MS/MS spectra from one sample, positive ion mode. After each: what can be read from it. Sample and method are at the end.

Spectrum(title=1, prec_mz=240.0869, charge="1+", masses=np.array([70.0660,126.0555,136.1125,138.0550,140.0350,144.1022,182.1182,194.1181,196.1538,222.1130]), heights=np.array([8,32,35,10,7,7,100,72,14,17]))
Best ion formula, uncertain: C11H14NO5+. The call may need more than this one scan. Observed at 9.6 min.

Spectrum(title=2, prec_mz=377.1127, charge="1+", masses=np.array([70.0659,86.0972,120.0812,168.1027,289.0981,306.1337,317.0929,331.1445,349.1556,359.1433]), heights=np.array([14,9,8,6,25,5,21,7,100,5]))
Best ion formula, uncertain: C21H17N2O5+. This scan alone may not settle the call. Observed at 9.6 min.

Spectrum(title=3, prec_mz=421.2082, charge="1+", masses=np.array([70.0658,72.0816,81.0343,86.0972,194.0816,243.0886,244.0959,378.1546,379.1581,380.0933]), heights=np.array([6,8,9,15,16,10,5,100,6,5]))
Low-mass fragments fit 86.0972 C5H12N+, 81.0343 C5H5O+, 72.0816 C4H10N+, 70.0658 C4H8N+. Commonly read as 86.0972 (leucine or isoleucine immonium), though other structures fit. Formula candidates: C20H29N4O6+ (82% of fragment height). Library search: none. Observed at 9.6 min.

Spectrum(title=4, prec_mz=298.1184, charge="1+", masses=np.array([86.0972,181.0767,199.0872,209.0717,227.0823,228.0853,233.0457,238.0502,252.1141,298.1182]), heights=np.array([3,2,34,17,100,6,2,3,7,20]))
[M+H]+ of C16H15N3O3; best candidate, uncertain: Cc1nc(C(=O)NC(C)C(=O)O)cc2c1[nH]c1ccccc12. (p = 0.57). Observed at 9.7 min.
Ranked candidates for C16H15N3O3 [M+H]+: Cc1nc(C(=O)NC(C)C(=O)O)cc2c1[nH]c1ccccc12 57%; other 43%
Peaks: 199.0872 = C12H11N2O+ (C4H5NO2 lost); 209.0717 = C13H9N2O+ (C3H7NO2 lost); 227.0823 = C13H11N2O2+ (C3H5NO lost); 252.1141 = C15H14N3O+ (CH2O2 lost); 298.1182 = C16H16N3O3+ (precursor)

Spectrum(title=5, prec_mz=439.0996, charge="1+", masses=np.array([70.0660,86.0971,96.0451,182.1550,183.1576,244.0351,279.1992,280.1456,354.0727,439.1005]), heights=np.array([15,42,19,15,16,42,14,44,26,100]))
Low-mass fragments fit 96.0451 C5H6NO+, 86.0971 C5H12N+, 70.0660 C4H8N+. Commonly read as 86.0971 (leucine or isoleucine immonium), 70.0660 (proline immonium), though other structures fit. No formula scored well. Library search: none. Observed at 9.7 min.

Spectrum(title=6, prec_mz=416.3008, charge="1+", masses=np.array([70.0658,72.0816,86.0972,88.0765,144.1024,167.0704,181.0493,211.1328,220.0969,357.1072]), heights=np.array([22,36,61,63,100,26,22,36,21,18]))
C22H42NO6+; most likely C22H41NO6 as [M+H]+. No structure assigned. (p = 0.82). Observed at 9.7 min.
Peaks: 70.0658 = C4H8N+; 72.0816 = C4H10N+; 86.0972 = C5H12N+; 88.0765 = C4H10NO+; 144.1024 = C7H14NO2+; 167.0704 = C9H11O3+; 220.0969 = C12H14NO3+ (C10H28O3 lost)

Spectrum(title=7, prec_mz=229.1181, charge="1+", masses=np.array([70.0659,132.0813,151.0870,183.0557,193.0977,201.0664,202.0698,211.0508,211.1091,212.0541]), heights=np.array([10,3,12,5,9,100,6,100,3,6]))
Composition C10H17N2O4+; not identified further. This scan alone may not settle the call. Observed at 9.7 min.

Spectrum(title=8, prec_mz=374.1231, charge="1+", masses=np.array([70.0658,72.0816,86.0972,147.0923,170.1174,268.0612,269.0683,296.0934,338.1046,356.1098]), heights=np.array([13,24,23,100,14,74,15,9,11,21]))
Losses from the precursor: 2 H2O to 338.1046. Low-mass fragments fit 147.0923 C9H11N2+, 86.0972 C5H12N+, 72.0816 C4H10N+, 70.0658 C4H8N+. Commonly read as 86.0972 (leucine or isoleucine immonium), though other structures fit. Formula candidates: C20H16N5O3+ (84% of fragment height). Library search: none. Observed at 9.7 min.

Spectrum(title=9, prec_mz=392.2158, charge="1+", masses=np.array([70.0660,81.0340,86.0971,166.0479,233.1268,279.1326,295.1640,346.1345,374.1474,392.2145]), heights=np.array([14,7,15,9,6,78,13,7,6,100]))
Low-mass fragments fit 86.0971 C5H12N+, 81.0340 C5H5O+, 70.0660 C4H8N+. Commonly read as 86.0971 (leucine or isoleucine immonium), 70.0660 (proline immonium), though other structures fit. No formula scored well. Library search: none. Observed at 9.7 min.

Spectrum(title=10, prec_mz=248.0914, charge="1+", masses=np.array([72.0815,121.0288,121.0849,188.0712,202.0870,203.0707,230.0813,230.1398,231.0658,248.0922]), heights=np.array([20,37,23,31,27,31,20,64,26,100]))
Composition C13H14NO4+; not identified further. (p = 0.99). Observed at 9.7 min.
Peaks: 121.0288 = C7H5O2+ (C6H9NO2 lost); 188.0712 = C11H10NO2+ (C2H4O2 lost); 202.0870 = C12H12NO2+ (CH2O2 lost); 203.0707 = C12H11O3+ (CH3NO lost); 230.0813 = C13H12NO3+ (H2O lost); 231.0658 = C13H11O4+ (NH3 lost); 248.0922 = C13H14NO4+ (precursor)

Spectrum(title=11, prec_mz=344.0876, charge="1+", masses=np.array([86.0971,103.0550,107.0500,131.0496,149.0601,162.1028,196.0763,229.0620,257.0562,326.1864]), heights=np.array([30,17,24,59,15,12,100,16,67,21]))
Formula candidates: C16H14N3O6+ (81% of fragment height). The first would be C16H13N3O6 as [M+H]+. Assuming C16H14N3O6+: assigned ions: 257.0562 C13H9N2O4+, 229.0620 C12H9N2O3+, 196.0763 C13H10NO+, 149.0601 C9H9O2+, 131.0496 C9H7O+, 107.0500 C7H7O+, 103.0550 C8H7+. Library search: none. Observed at 9.7 min.

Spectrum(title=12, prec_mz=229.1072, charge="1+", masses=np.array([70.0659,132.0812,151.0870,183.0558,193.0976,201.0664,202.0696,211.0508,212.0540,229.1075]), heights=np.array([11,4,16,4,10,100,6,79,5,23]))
Low-mass fragments fit 151.0870 C8H11N2O+, 70.0659 C4H8N+. No formula scored well. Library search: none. Observed at 9.7 min.

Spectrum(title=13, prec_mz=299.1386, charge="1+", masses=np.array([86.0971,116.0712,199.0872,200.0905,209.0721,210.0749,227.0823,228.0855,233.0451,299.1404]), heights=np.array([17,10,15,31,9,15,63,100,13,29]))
Best ion formula, uncertain: C17H19N2O3+. Much of the strong signal is not assigned to this ion. Observed at 9.7 min.

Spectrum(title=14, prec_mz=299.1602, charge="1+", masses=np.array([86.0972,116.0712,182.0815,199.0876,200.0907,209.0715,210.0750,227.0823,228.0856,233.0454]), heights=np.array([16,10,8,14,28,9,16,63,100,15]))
C14H23N2O5+; most likely C14H22N2O5 as [M+H]+. No structure assigned. Observed at 9.7 min.

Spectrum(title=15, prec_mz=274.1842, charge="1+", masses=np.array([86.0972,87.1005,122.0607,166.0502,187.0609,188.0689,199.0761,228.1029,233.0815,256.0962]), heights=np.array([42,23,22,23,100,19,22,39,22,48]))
Low-mass fragments fit 86.0972 C5H12N+. Commonly read as 86.0972 (leucine or isoleucine immonium), though other structures fit. No formula scored well. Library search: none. Observed at 9.7 min.

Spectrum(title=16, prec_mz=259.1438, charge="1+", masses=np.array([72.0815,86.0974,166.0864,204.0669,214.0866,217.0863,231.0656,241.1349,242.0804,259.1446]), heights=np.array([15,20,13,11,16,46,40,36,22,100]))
Best ion formula, uncertain: C15H19N2O2+. This ion alone may not settle the call. (p = 0.51). Observed at 9.7 min.
Peaks: 72.0815 = C4H10N+ (C11H9NO2 lost); 86.0974 = C5H12N+ (C10H7NO2 lost); 166.0864 = C9H12NO2+ (C6H7N lost); 214.0866 = C13H12NO2+ (C2H7N lost); 241.1349 = C15H17N2O+ (H2O lost); 259.1446 = C15H19N2O2+ (precursor)

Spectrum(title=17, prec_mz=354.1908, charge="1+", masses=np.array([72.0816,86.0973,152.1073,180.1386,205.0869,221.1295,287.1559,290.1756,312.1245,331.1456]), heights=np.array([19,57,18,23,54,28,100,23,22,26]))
C18H28NO6+; most likely C18H27NO6 as [M+H]+. No structure assigned. Class: Carboxylic acids and derivatives. (p = 0.95). Observed at 9.7 min.
Peaks: 72.0816 = C4H10N+; 86.0973 = C5H12N+; 152.1073 = C9H14NO+; 180.1386 = C11H18NO+ (C7H10O5 lost); 205.0869 = C12H13O3+ (C6H15NO3 lost); 290.1756 = C17H24NO3+ (CH2O2 + H2O lost)

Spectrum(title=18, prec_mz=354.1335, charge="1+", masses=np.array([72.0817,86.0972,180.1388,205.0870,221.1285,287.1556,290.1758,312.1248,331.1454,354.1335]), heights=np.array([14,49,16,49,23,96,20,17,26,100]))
Best ion formula, uncertain: C20H20NO5+. This ion alone may not settle the call. Observed at 9.7 min.

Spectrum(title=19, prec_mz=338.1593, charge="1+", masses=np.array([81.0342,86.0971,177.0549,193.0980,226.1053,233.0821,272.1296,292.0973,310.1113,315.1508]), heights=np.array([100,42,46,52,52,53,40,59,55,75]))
Best ion formula, uncertain: C17H24NO6+. This ion alone may not settle the call. Observed at 9.7 min.

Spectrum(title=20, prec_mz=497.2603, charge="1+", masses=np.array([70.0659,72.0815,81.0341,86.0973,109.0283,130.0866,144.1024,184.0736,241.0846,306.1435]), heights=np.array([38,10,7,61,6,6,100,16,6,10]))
Low-mass fragments fit 144.1024 C7H14NO2+, 130.0866 C6H12NO2+, 86.0973 C5H12N+, 81.0341 C5H5O+, 72.0815 C4H10N+, 70.0659 C4H8N+. Commonly read as 70.0659 (proline immonium), though other structures fit. Formula candidates: C23H37N4O8+ (88% of fragment height). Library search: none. Observed at 9.7 min.

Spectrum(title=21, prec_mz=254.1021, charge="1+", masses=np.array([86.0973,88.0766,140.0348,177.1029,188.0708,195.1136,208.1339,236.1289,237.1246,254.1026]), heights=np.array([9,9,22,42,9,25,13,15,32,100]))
Composition C12H16NO5+; not identified further. This ion alone may not settle the call. Observed at 9.7 min.

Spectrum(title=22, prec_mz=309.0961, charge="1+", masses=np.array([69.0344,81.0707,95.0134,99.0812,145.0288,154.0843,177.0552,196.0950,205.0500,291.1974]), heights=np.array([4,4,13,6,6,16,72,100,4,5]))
Losses from the precursor: C5H8O4 to 177.0552. Low-mass fragments fit 99.0812 C6H11O+, 95.0134 C5H3O2+. No formula scored well. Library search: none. Observed at 9.7 min.

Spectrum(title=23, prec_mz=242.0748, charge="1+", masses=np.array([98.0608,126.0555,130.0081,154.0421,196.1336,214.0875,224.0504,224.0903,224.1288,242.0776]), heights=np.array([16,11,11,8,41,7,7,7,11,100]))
No formula scored well. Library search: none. Observed at 9.7 min.

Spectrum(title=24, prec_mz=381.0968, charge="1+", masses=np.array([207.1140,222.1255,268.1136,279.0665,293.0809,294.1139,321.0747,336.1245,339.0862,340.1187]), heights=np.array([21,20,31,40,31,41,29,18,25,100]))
No formula scored well. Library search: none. Observed at 9.7 min.

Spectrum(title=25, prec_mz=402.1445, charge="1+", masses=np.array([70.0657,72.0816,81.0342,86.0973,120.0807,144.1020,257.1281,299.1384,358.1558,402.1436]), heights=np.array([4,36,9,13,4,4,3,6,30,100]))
Losses from the precursor: CO2 to 358.1558. Low-mass fragments fit 120.0807 C8H10N+, 86.0973 C5H12N+, 81.0342 C5H5O+, 72.0816 C4H10N+, 70.0657 C4H8N+. Commonly read as 86.0973 (leucine or isoleucine immonium), though other structures fit. No formula scored well. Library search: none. Observed at 9.7 min.

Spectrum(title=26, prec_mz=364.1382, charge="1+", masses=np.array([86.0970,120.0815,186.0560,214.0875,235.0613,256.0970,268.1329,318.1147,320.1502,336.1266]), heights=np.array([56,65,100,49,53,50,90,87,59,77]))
C18H22NO7+; most likely C18H21NO7 as [M+H]+. No structure assigned. This scan alone may not settle the call. (p = 0.71). Observed at 9.7 min.
Peaks: 86.0970 = C5H12N+; 120.0815 = C8H10N+; 186.0560 = C11H8NO2+ (C7H14O5 lost); 214.0875 = C13H12NO2+ (C5H10O5 lost); 235.0613 = C12H11O5+ (C6H11NO2 lost); 256.0970 = C15H14NO3+ (C3H8O4 lost); 320.1502 = C17H22NO5+ (CO2 lost)

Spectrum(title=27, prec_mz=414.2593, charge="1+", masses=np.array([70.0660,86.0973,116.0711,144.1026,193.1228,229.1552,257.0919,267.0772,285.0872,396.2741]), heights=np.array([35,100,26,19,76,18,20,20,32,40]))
Low-mass fragments fit 144.1026 C7H14NO2+, 116.0711 C5H10NO2+, 86.0973 C5H12N+, 70.0660 C4H8N+. Commonly read as 86.0973 (leucine or isoleucine immonium), 70.0660 (proline immonium), though other structures fit. No formula scored well. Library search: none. Observed at 9.7 min.

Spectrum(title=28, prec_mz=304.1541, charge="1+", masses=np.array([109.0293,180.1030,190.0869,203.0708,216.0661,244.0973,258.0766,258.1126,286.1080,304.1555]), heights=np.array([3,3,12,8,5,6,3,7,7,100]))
Best ion formula, uncertain: C17H22NO4+. (p = 0.90). Observed at 9.7 min.
Peaks: 109.0293 = C6H5O2+ (C11H17NO2 lost); 180.1030 = C10H14NO2+ (C7H8O2 lost); 190.0869 = C11H12NO2+ (C6H10O2 lost); 203.0708 = C12H11O3+ (C5H11NO lost); 216.0661 = C12H10NO3+ (C5H12O lost); 244.0973 = C14H14NO3+ (C3H8O lost); 258.1126 = C15H16NO3+ (C2H6O lost); 304.1555 = C17H22NO4+ (precursor)

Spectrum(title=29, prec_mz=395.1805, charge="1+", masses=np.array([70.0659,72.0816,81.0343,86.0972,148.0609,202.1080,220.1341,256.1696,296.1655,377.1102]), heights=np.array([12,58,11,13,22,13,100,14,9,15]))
Low-mass fragments fit 86.0972 C5H12N+, 81.0343 C5H5O+, 72.0816 C4H10N+, 70.0659 C4H8N+. Formula candidates: C19H27N2O7+ (72% of fragment height). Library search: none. Observed at 9.7 min.

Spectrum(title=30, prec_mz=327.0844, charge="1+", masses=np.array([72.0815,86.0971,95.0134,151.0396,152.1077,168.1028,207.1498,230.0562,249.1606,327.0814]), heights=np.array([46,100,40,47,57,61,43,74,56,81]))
Low-mass fragments fit 152.1077 C9H14NO+, 95.0134 C5H3O2+, 86.0971 C5H12N+, 72.0815 C4H10N+. Commonly read as 86.0971 (leucine or isoleucine immonium), though other structures fit. No formula scored well. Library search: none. Observed at 9.7 min.

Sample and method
Source given for the study: cereal vinegar sediment (food)
MS platform: Q Exactive HF-X
This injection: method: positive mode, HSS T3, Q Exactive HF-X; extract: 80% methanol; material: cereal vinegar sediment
Data set: LC-MS raw data for cereal vinegar sediments
Repository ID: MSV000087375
